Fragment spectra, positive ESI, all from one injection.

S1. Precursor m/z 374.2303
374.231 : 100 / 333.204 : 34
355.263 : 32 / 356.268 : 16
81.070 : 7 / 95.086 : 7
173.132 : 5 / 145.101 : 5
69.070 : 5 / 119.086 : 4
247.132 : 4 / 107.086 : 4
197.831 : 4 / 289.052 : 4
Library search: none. Formula: undetermined. Fragments with one fitting formula: 173.132 C13H17+, 145.101 C11H13+, 119.086 C9H11+, 107.086 C8H11+, 95.086 C7H11+, 81.070 C6H9+, 69.070 C5H9+. Retention 5.9 min.

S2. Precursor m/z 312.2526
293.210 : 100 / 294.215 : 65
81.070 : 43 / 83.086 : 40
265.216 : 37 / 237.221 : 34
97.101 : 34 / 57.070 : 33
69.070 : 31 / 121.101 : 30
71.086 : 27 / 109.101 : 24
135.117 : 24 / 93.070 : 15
Likely formula C18H30O3 ([M+NH4]+, ion C18H34NO3+). Estimated probability 0.70. Retention 6.1 min.

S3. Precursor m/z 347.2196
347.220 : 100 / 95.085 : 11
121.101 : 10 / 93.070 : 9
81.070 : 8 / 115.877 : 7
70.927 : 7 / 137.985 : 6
Best ion formula, uncertain: C19H32NaO4+. This ion alone may not settle the call. Estimated probability 0.77. Retention 6.1 min.

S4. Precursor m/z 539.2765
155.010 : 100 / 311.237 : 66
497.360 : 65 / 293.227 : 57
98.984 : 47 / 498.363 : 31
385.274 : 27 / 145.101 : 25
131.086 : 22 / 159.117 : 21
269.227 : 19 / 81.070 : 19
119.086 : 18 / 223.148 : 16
Fragments: 311.237 C22H31O+, 293.227 C22H29+, 155.010 C3H8O5P+. Tentatively the lipid LPG 22:6 (C28H45O9P, [M+H-H2O]+). Estimated probability 0.58. Retention 6.2 min.

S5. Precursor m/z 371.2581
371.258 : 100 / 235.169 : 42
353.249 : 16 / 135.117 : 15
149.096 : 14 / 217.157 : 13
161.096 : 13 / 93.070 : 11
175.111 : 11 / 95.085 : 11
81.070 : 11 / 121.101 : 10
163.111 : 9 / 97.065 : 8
Likely 3-oxochola-4,6-dien-24-oate, CC(CCC(=O)O)C1CCC2C3C=CC4=CC(=O)CCC4(C)C3CCC12C (C24H34O3, [M+H]+). Likely class: Steroids and steroid derivatives. Estimated probability 0.87. Retention 6.3 min.
Structure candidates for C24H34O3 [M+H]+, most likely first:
  3-oxochola-4,6-dien-24-oate, CC(CCC(=O)O)C1CCC2C3C=CC4=CC(=O)CCC4(C)C3CCC12C (87%)
  none of these (13%)

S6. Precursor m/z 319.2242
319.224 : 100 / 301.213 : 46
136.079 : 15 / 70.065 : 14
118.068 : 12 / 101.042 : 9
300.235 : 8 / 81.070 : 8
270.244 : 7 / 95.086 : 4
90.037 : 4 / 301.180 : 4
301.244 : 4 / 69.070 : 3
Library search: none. Formula: undetermined. Fragments with one fitting formula: 95.086 C7H11+, 81.070 C6H9+, 70.065 C4H8N+, 69.070 C5H9+. Commonly read as 70.065 (proline immonium), though other structures fit. Retention 6.3 min.

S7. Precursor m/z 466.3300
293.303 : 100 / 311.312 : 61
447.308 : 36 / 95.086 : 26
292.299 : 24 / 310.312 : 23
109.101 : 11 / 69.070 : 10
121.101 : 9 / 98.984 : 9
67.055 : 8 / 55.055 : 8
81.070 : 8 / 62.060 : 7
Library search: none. Formula: undetermined. Fragments with one fitting formula: 121.101 C9H13+, 109.101 C8H13+, 95.086 C7H11+, 81.070 C6H9+, 69.070 C5H9+, 67.055 C5H7+, 62.060 C2H8NO+, 55.055 C4H7+. Retention 6.5 min.

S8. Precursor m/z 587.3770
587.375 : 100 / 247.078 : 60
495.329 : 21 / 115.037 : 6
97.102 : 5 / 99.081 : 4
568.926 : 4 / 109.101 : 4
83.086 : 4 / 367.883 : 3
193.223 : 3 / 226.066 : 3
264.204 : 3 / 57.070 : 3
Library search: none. Formula: undetermined. Fragments with one fitting formula: 109.101 C8H13+, 99.081 C6H11O+, 97.102 C7H13+, 83.086 C6H11+, 57.070 C4H9+. Retention 6.5 min.

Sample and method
Species: Mus musculus
Acquired on: Q Exactive
Time: pre sleep deprivation
Strain: C57BL/6N
Material: stool
Sleep: ad libitum
Treatment: BBS (control)
Extract: methanol-water (1:1)
Latitude and longitude as deposited: 42.06 N, 87.67 W
Method: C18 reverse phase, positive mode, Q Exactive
Study: ONR Primary - Stool
MassIVE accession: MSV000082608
